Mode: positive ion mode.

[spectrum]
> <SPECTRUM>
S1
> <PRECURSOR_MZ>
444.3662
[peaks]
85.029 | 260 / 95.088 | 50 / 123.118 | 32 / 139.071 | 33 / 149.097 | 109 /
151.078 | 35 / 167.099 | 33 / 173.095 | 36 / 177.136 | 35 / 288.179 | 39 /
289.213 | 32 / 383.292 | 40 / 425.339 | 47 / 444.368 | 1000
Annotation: A weak lead: CAR 18:0;O, C25H49NO5, [M+H]+. A better scan would help confirm this. It comes off at 7.8 min.
Peak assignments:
444.368 C25H50NO5+ (precursor)
288.179 C14H26NO5+
173.095 C12H13O+
149.097 C10H13O+
123.118 C9H15+
85.029 C4H5O2+

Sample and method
Species: Mus musculus
Instrument: maXis
Extract: ethanol-water (9:1)
Treatment: high-fat diet
Time: 5 months
Antibiotics: none
Strain: FVB
Genotype: Iga knockout
Method: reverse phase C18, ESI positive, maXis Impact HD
Health: FVB, NASH driven HCC, no IgA
Material: feces
Study: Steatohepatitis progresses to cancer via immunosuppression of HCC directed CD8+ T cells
